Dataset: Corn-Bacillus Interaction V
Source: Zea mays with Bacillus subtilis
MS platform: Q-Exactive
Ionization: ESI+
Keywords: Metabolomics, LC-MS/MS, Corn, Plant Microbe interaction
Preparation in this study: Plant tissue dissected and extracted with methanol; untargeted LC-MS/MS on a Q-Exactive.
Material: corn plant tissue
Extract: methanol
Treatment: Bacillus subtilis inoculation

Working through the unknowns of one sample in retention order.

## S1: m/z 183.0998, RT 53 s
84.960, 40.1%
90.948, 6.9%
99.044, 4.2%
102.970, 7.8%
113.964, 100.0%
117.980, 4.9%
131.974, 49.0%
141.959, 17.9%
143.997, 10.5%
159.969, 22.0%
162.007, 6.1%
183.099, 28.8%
Likely inorganic or metal-containing ion.

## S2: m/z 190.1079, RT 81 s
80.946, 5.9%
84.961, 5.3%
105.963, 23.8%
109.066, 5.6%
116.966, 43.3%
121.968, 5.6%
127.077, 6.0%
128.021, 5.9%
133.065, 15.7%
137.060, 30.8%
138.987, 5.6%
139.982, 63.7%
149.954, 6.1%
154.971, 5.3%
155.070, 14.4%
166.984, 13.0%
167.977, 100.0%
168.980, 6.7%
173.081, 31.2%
Ion C8H16NO4+, likely [M+NH4]+ of C8H12O4; structure open. Some main peaks are unassigned, so the spectrum may be mixed.

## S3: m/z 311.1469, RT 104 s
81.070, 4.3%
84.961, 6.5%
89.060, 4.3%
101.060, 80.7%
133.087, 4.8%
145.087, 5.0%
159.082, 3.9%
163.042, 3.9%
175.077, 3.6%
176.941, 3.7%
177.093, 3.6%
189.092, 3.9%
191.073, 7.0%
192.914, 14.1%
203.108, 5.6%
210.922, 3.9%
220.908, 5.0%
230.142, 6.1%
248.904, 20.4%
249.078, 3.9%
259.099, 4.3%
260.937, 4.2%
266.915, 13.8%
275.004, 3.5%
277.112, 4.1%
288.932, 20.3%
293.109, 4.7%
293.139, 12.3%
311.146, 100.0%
By mass alone: 133.087 C6H13O3+, 101.060 C5H9O2+, 89.060 C4H9O2+, 81.070 C6H9+. Formula candidates: C11H23N2O8+ 0.10.

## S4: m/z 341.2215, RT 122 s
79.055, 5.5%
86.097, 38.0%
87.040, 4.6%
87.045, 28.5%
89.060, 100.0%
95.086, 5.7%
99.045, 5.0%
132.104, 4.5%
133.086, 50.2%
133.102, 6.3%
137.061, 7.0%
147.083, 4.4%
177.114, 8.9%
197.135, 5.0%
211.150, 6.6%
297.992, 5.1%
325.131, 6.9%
By mass alone: 137.061 C8H9O2+, 133.086 C6H13O3+, 95.086 C7H11+, 89.060 C4H9O2+, 86.097 C5H12N+. Possible markers: 133.086 (polyethylene glycol unit), 89.060 (polyethylene glycol unit), 86.097 (leucine or isoleucine immonium).

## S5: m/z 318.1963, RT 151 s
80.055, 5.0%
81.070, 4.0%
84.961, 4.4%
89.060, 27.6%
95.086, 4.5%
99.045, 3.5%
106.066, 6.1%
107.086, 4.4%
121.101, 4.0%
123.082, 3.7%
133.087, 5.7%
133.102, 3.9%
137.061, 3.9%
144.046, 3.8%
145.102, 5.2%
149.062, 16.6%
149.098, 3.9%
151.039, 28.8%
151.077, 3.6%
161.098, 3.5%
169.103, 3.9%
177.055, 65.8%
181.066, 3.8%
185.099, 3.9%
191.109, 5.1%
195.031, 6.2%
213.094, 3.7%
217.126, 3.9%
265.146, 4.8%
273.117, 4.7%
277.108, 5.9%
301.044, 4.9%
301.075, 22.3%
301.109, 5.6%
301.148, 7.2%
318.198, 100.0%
By mass alone: 145.102 C11H13+, 133.102 C10H13+, 121.101 C9H13+, 107.086 C8H11+, 106.066 C7H8N+, 99.045 C5H7O2+, 95.086 C7H11+, 89.060 C4H9O2+, 81.070 C6H9+. Possible markers: 89.060 (polyethylene glycol unit).

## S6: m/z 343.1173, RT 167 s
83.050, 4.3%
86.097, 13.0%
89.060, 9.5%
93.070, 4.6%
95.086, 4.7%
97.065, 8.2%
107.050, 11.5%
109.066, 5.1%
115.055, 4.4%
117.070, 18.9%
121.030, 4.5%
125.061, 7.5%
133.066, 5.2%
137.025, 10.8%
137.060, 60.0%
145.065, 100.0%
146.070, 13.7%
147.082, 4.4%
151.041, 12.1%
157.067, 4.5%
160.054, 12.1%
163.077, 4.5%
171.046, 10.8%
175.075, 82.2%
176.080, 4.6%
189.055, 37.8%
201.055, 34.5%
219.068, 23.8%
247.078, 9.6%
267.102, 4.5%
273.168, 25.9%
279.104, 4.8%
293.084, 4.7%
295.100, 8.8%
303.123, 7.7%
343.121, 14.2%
By mass alone: 125.061 C7H9O2+, 117.070 C9H9+, 109.066 C7H9O+, 97.065 C6H9O+, 89.060 C4H9O2+, 86.097 C5H12N+.

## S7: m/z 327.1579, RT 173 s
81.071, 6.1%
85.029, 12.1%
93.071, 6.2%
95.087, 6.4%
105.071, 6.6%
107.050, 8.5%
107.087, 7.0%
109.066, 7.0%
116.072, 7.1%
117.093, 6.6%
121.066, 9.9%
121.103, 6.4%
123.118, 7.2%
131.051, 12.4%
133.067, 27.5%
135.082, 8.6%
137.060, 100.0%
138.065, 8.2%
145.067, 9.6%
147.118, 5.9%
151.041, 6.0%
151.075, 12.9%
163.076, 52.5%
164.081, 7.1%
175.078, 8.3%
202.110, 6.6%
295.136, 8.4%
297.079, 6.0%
By mass alone: 85.029 C4H5O2+, 81.071 C6H9+. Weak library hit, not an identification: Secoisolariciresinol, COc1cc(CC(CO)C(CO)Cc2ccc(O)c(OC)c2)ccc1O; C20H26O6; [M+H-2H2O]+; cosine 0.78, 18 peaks.

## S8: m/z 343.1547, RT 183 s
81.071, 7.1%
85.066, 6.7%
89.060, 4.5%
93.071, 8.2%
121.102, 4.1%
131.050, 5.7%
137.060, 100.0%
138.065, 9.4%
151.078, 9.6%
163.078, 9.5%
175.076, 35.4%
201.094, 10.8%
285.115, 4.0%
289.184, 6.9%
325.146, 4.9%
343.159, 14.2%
Ion C20H23O5+, likely [M+H]+ of C20H22O5; structure open.
Assigned peaks: 175.076: C11H11O2+; 137.060: C8H9O2+; 93.071: C7H9+; 85.066: C5H9O+; 81.071: C6H9+

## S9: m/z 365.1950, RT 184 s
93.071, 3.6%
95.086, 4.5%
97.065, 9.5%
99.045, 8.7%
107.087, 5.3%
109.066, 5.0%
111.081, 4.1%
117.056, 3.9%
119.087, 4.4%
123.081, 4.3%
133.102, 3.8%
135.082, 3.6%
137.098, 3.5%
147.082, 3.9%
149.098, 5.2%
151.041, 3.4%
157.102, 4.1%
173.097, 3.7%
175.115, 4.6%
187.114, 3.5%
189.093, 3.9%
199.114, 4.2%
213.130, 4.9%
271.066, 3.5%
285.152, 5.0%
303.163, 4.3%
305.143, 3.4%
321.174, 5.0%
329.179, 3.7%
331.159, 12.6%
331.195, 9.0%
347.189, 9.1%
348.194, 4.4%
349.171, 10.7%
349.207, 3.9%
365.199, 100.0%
By mass alone: 123.081 C8H11O+, 117.056 C5H9O3+, 109.066 C7H9O+, 99.045 C5H7O2+, 97.065 C6H9O+, 95.086 C7H11+, 93.071 C7H9+.

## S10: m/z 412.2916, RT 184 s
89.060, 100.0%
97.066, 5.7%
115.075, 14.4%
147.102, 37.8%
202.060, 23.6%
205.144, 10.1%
By mass alone: 97.066 C6H9O+, 89.060 C4H9O2+. Possible markers: 89.060 (polyethylene glycol unit). Formula candidates: C19H42NO8+ 0.41.

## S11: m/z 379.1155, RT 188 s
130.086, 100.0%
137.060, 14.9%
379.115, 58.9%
Ion formula C20H20NaO6+; adduct and structure open. This ion alone may not settle the call.

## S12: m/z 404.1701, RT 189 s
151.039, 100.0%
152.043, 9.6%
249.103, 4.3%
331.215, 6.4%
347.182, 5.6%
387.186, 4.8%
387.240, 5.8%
Tentative composition C21H26NO7+.
Assigned peaks: 151.039: C8H7O3+

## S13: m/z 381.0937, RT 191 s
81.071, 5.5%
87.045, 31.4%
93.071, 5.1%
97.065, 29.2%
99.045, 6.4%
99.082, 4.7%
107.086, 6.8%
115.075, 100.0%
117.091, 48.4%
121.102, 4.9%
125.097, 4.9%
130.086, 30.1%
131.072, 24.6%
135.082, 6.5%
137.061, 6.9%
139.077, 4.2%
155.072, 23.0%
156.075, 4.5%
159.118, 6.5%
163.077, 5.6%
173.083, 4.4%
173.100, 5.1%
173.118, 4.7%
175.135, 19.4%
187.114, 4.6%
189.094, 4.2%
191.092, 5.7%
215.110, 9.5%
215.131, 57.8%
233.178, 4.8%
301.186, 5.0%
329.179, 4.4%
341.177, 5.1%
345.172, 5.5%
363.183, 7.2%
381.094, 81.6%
By mass alone: 137.061 C8H9O2+, 107.086 C8H11+, 97.065 C6H9O+, 93.071 C7H9+, 87.045 C4H7O2+, 81.071 C6H9+.

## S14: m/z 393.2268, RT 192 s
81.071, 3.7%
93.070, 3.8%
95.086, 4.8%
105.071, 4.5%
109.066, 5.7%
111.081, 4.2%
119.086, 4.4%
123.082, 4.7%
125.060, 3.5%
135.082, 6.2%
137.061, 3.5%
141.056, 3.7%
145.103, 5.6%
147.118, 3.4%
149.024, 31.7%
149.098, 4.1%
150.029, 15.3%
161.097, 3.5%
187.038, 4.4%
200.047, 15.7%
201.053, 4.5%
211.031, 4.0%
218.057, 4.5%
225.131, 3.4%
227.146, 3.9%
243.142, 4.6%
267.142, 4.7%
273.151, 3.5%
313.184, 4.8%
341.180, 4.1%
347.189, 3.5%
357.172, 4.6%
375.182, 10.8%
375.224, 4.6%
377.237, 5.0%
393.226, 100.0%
Tentative composition C22H33O6+.

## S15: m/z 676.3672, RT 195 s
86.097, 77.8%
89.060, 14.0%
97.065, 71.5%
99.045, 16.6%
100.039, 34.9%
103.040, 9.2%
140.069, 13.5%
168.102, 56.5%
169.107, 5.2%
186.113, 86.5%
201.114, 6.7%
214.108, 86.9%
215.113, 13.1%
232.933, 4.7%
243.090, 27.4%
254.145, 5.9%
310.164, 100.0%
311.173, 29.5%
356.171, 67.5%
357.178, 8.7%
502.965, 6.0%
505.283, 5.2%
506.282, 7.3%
By mass alone: 103.040 C4H7O3+, 100.039 C4H6NO2+, 99.045 C5H7O2+, 89.060 C4H9O2+, 86.097 C5H12N+. Possible markers: 86.097 (leucine or isoleucine immonium).

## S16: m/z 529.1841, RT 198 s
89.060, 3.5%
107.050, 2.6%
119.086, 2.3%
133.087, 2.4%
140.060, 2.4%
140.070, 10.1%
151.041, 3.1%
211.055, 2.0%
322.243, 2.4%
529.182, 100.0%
Ion formula C29H30NaO8+; adduct and structure open. This ion alone may not settle the call.
